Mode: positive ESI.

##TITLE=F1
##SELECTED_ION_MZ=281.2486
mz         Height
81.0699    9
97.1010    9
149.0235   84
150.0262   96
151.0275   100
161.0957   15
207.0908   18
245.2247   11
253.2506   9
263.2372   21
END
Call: Losses from the precursor: H2O to 263.2372. Small ions: 97.1010 C7H13+, 81.0699 C6H9+. Retention 58 s.

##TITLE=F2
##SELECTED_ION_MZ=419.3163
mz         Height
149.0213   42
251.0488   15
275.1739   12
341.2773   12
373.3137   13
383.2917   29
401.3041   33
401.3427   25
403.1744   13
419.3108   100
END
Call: Losses from the precursor: H2O to 401.3041. Retention 66 s.

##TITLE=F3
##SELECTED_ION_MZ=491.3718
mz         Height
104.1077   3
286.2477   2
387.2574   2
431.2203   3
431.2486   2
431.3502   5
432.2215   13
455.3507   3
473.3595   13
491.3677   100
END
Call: Losses from the precursor: H2O to 473.3595, 2 H2O to 455.3507, C2H4O2 to 431.3502. Small ions: 104.1077 C5H14NO+. Retention 66 s.

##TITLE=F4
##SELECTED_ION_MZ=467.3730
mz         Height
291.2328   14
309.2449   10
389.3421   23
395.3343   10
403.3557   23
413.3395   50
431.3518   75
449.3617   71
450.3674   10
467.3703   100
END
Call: Tentative composition C28H51O5+. This scan alone may not settle the call. Retention 69 s.
Peaks: m/z 291.2328 C19H31O2+ | m/z 389.3421 C26H45O2+ (loss of C2H6O3) | m/z 403.3557 C27H47O2+ (loss of CH2O2 + H2O) | m/z 413.3395 C28H45O2+ (loss of 3 H2O) | m/z 431.3518 C28H47O3+ (loss of 2 H2O) | m/z 449.3617 C28H49O4+ (loss of H2O) | m/z 467.3703 precursor

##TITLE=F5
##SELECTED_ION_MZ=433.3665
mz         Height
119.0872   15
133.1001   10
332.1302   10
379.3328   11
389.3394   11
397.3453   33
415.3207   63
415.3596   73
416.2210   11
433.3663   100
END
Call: Likely formula C28H48O3 ([M+H]+, ion C28H49O3+). Retention 73 s.

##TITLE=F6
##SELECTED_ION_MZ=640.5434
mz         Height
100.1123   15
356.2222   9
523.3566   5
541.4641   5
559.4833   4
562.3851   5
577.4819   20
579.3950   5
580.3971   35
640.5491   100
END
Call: Small ions: 100.1123 C6H14N+. Retention 111 s.

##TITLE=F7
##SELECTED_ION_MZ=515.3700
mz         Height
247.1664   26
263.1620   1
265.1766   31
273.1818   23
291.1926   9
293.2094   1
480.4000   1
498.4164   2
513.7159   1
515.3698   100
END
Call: Tentative formulas, best first: C27H51N2O7+ (score 0.38, explains 76%); C30H52NaO5+ (score 0.12, explains 76%). Retention 138 s.

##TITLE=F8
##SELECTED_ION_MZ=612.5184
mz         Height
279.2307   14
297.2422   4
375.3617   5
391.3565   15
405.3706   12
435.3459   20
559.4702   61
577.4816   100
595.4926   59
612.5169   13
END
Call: Likely formula C36H66O6 ([M+NH4]+, ion C36H70NO6+). Retention 139 s.
Peaks: m/z 279.2307 C18H31O2+ | m/z 297.2422 C18H33O3+ | m/z 375.3617 C26H47O+ | m/z 391.3565 C26H47O2+ | m/z 405.3706 C27H49O2+ | m/z 559.4702 C36H63O4+ (loss of 2 H2O + NH3) | m/z 577.4816 C36H65O5+ (loss of H2O + NH3) | m/z 595.4926 C36H67O6+ (loss of NH3) | m/z 612.5169 precursor

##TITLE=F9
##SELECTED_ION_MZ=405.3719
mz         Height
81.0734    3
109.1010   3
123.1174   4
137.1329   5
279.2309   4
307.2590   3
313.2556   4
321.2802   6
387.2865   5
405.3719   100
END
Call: Tentative composition C27H49O2+. Retention 140 s.
Peaks: m/z 109.1010 C8H13+ | m/z 123.1174 C9H15+ | m/z 137.1329 C10H17+ | m/z 279.2309 C18H31O2+ | m/z 321.2802 C21H37O2+ (loss of C6H12) | m/z 405.3719 precursor

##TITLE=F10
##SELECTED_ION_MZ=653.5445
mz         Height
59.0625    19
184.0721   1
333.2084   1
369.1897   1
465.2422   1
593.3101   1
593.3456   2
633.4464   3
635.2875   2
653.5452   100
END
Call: Ion formula C38H73N2O6+; adduct and structure open. This ion alone may not settle the call. Retention 142 s.

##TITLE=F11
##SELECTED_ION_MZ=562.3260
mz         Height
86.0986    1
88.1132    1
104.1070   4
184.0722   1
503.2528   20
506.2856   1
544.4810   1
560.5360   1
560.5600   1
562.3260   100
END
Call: Likely formula C26H54NO7P ([M+K]+, ion C26H54KNO7P+). Class: Glycerophospholipids. This scan alone may not settle the call. Retention 153 s.
Peaks: m/z 104.1070 C5H14NO+ | m/z 503.2528 C23H45KO7P+ (loss of C3H9N) | m/z 562.3260 precursor

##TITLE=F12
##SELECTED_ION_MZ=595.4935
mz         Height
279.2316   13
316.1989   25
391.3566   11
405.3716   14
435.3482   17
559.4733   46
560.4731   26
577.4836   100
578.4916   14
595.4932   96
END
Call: Likely formula C36H66O6 ([M+H]+, ion C36H67O6+). Retention 153 s.
Peaks: m/z 279.2316 C18H31O2+ | m/z 391.3566 C26H47O2+ | m/z 405.3716 C27H49O2+ | m/z 435.3482 C27H47O4+ | m/z 559.4733 C36H63O4+ (loss of 2 H2O) | m/z 577.4836 C36H65O5+ (loss of H2O) | m/z 578.4916 C36H66O5+• | m/z 595.4932 precursor

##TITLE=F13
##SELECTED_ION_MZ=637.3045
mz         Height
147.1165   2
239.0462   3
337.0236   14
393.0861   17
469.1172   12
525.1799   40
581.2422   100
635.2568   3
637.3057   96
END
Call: Tentative composition C33H51O8P2+. This ion alone may not settle the call. Retention 153 s.
Peaks: m/z 393.0861 C15H23O8P2+ | m/z 469.1172 C21H27O8P2+ | m/z 525.1799 C25H35O8P2+ | m/z 581.2422 C29H43O8P2+ (loss of C4H8) | m/z 637.3057 precursor

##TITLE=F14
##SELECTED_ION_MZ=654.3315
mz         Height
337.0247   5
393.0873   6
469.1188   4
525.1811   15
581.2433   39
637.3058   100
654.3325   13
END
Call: [M+NH4]+ of C33H50O8P2; best candidate, uncertain: CC(C)(C)c1ccc(OP2(=O)OCC3(CO2)COP(=O)(Oc2ccc(C(C)(C)C)cc2C(C)(C)C)OC3)c(C(C)(C)C)c1. Retention 154 s.
Peaks: m/z 393.0873 C15H23O8P2+ | m/z 469.1188 C21H27O8P2+ | m/z 525.1811 C25H35O8P2+ | m/z 581.2433 C29H43O8P2+ (loss of C4H11N) | m/z 637.3058 C33H51O8P2+ (loss of NH3) | m/z 654.3325 precursor
Possible structures for C33H50O8P2 [M+NH4]+ (probability): CC(C)(C)c1ccc(OP2(=O)OCC3(CO2)COP(=O)(Oc2ccc(C(C)(C)C)cc2C(C)(C)C)OC3)c(C(C)(C)C)c1, p=0.63 | not listed, p=0.37

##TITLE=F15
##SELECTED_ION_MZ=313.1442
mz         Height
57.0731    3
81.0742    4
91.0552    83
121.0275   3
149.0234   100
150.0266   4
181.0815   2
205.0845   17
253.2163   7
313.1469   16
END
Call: [M+H]+ of C19H20O4; a weak lead is Benzyl butyl phthalate, CCCCOC(=O)c1ccccc1C(=O)OCc1ccccc1 or something close to it. Retention 180 s.
Peaks: m/z 91.0552 C7H7+ | m/z 149.0234 C8H5O3+ | m/z 205.0845 C12H13O3+
Possible structures for C19H20O4 [M+H]+ (probability): Benzyl butyl phthalate, CCCCOC(=O)c1ccccc1C(=O)OCc1ccccc1, p=0.57 | not listed, p=0.43

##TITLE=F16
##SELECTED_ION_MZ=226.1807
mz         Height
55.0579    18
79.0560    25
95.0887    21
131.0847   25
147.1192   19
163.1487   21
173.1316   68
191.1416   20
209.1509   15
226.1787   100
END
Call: Ion formula C13H24NO2+; adduct and structure open. This scan alone may not settle the call. Retention 186 s.
Peaks: m/z 131.0847 C10H11+ (loss of C3H13NO2) | m/z 163.1487 C12H19+ (loss of CH5NO2) | m/z 173.1316 C13H17+ (loss of 2 H2O + NH3) | m/z 191.1416 C13H19O+ (loss of H2O + NH3) | m/z 226.1787 precursor

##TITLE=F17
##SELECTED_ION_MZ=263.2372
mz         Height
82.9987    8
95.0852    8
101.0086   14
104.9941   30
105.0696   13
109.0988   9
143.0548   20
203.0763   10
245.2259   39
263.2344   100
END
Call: Losses from the precursor: H2O to 245.2259. Small ions: 105.0696 C8H9+, 95.0852 C7H11+. Retention 187 s.

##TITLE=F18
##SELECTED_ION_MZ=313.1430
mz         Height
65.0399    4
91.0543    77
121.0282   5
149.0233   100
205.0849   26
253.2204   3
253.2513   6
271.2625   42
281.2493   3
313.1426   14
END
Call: [M+H]+ of C19H20O4; a weak lead is Benzyl butyl phthalate, CCCCOC(=O)c1ccccc1C(=O)OCc1ccccc1 or something close to it. Retention 191 s.
Peaks: m/z 91.0543 C7H7+ | m/z 121.0282 C7H5O2+ | m/z 149.0233 C8H5O3+ | m/z 205.0849 C12H13O3+ | m/z 313.1426 precursor
Possible structures for C19H20O4 [M+H]+ (probability): Benzyl butyl phthalate, CCCCOC(=O)c1ccccc1C(=O)OCc1ccccc1, p=0.56 | not listed, p=0.44

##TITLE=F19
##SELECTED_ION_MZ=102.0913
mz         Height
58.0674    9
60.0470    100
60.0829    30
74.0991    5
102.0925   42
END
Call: Tentative composition C5H12NO+. Retention 193 s.

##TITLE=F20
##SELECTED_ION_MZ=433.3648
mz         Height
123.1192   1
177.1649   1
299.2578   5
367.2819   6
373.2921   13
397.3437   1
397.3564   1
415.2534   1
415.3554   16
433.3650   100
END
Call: Losses from the precursor: H2O to 415.3554. Tentative formulas, best first: C23H49N2O5+ (score 0.25, explains 63%). Retention 194 s.

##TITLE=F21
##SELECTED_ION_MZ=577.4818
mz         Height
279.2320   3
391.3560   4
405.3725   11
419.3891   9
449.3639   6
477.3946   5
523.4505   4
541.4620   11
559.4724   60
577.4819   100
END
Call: Tentative composition C36H65O5+. Retention 195 s.
Peaks: m/z 279.2320 C18H31O2+ | m/z 391.3560 C26H47O2+ | m/z 405.3725 C27H49O2+ | m/z 419.3891 C28H51O2+ | m/z 449.3639 C28H49O4+ | m/z 477.3946 C30H53O4+ | m/z 523.4505 C36H59O2+ (loss of 3 H2O) | m/z 541.4620 C36H61O3+ (loss of 2 H2O) | m/z 559.4724 C36H63O4+ (loss of H2O) | m/z 577.4819 precursor

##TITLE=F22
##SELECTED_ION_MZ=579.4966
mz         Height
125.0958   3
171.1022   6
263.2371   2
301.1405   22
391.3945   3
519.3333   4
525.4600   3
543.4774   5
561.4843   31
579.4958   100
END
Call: Tentative composition C36H67O5+. This scan alone may not settle the call. Retention 198 s.
Peaks: m/z 125.0958 C8H13O+ | m/z 171.1022 C9H15O3+ | m/z 263.2371 C18H31O+ | m/z 391.3945 C27H51O+ | m/z 543.4774 C36H63O3+ (loss of 2 H2O) | m/z 561.4843 C36H65O4+ (loss of H2O) | m/z 579.4958 precursor

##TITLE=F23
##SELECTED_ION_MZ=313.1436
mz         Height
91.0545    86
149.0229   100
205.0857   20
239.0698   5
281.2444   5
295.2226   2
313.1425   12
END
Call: [M+H]+ of C19H20O4; a weak lead is Benzyl butyl phthalate, CCCCOC(=O)c1ccccc1C(=O)OCc1ccccc1 or something close to it. Retention 204 s.
Peaks: m/z 91.0545 C7H7+ | m/z 149.0229 C8H5O3+ | m/z 205.0857 C12H13O3+ | m/z 239.0698 C15H11O3+ (loss of C4H10O) | m/z 313.1425 precursor
Possible structures for C19H20O4 [M+H]+ (probability): Benzyl butyl phthalate, CCCCOC(=O)c1ccccc1C(=O)OCc1ccccc1, p=0.58 | not listed, p=0.42

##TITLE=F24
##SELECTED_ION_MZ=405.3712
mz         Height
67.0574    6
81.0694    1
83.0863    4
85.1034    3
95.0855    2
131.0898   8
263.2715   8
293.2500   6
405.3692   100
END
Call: Small ions: 95.0855 C7H11+, 83.0863 C6H11+, 81.0694 C6H9+. Retention 209 s.

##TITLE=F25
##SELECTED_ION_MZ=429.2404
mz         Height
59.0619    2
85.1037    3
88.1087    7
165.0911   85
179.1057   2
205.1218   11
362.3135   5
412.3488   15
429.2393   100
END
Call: Tentative formulas, best first: C22H38O6P+ (score 0.18, explains 56%). Retention 214 s.

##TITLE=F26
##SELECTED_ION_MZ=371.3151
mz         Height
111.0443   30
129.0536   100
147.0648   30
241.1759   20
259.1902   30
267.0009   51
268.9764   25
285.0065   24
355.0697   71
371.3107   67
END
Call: Not annotated. Retention 235 s.

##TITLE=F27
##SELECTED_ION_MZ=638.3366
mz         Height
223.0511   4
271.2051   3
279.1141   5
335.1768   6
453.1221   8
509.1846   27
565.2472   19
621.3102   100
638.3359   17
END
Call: Tentative composition C33H54NO7P2+. Retention 280 s.
Peaks: m/z 279.1141 C15H20O3P+ | m/z 453.1221 C21H27O7P2+ | m/z 509.1846 C25H35O7P2+ | m/z 565.2472 C29H43O7P2+ (loss of C4H11N) | m/z 621.3102 C33H51O7P2+ (loss of NH3) | m/z 638.3359 precursor
Possible structures for C33H50O7P2 [M+NH4]+ (probability): CC(C)(C)c1ccc(OP2OCC3(CO2)COP(=O)(Oc2ccc(C(C)(C)C)cc2C(C)(C)C)OC3)c(C(C)(C)C)c1, p=0.39 | not listed, p=0.61

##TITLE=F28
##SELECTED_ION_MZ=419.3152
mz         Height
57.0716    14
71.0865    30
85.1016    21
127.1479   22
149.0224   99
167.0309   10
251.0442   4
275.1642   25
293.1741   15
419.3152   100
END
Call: [M+H]+ of C26H42O4; probably Diisononyl phthalate, CC(C)CCCCCCOC(=O)c1ccccc1C(=O)OCCCCCCC(C)C or a near isomer. Retention 282 s.
Peaks: m/z 71.0865 C5H11+ | m/z 85.1016 C6H13+ | m/z 127.1479 C9H19+ | m/z 149.0224 C8H5O3+ | m/z 275.1642 C17H23O3+ | m/z 293.1741 C17H25O4+ | m/z 419.3152 precursor
Possible structures for C26H42O4 [M+H]+ (probability): Diisononyl phthalate, CC(C)CCCCCCOC(=O)c1ccccc1C(=O)OCCCCCCC(C)C, p=0.76 | Bis(3,5,5-trimethylhexyl) phthalate, CC(CCOC(=O)c1ccccc1C(=O)OCCC(C)CC(C)(C)C)CC(C)(C)C, p=0.08 | not listed, p=0.16

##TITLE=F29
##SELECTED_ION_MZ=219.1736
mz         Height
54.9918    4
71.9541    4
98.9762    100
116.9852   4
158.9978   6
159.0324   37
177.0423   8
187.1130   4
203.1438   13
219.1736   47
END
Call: Tentative composition C15H23O+. This spectrum alone may not be enough to confirm it. Some main peaks are unassigned, so the spectrum may be mixed. Retention 303 s.

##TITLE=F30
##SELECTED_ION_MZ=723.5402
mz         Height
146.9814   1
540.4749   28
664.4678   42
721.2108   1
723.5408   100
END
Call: A weak lead: SM 34:2;O2, C39H77N2O6P, [M+Na]+. Retention 328 s.
Peaks: m/z 664.4678 C36H68NNaO6P+ (loss of C3H9N) | m/z 723.5408 precursor

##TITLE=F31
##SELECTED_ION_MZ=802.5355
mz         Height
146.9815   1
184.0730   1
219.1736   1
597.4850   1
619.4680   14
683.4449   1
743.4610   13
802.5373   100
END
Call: Likely the lipid PC 36:5 (C44H78NO8P, [M+Na]+). Retention 351 s.
Peaks: m/z 146.9815 C2H5NaO4P+ | m/z 219.1736 C15H23O+ | m/z 743.4610 C41H69NaO8P+ (loss of C3H9N) | m/z 802.5373 precursor

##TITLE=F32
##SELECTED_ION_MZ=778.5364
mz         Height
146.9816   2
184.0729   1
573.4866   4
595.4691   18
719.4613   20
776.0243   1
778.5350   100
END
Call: Tentative composition C42H78NNaO8P+. Class: Glycerophospholipids. Retention 360 s.
Peaks: m/z 146.9816 C2H5NaO4P+ | m/z 719.4613 C39H69NaO8P+ (loss of C3H9N) | m/z 778.5350 precursor

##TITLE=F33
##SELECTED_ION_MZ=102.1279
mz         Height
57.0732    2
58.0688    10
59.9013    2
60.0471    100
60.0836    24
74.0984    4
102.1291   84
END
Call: Tentative composition C6H16N+. Some main peaks are unassigned, so the spectrum may be mixed. Retention 441 s.

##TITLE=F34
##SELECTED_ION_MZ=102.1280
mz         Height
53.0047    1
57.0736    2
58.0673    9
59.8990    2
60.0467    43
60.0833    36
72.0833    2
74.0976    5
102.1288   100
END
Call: Tentative composition C6H16N+. Retention 461 s.

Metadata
Sample origin: Homo sapiens
Preparation in this study: Serum lipid extraction.
Sample metadata: method: LC-QTOF positive mode; clinical group: benign multiple sclerosis; material: serum
Data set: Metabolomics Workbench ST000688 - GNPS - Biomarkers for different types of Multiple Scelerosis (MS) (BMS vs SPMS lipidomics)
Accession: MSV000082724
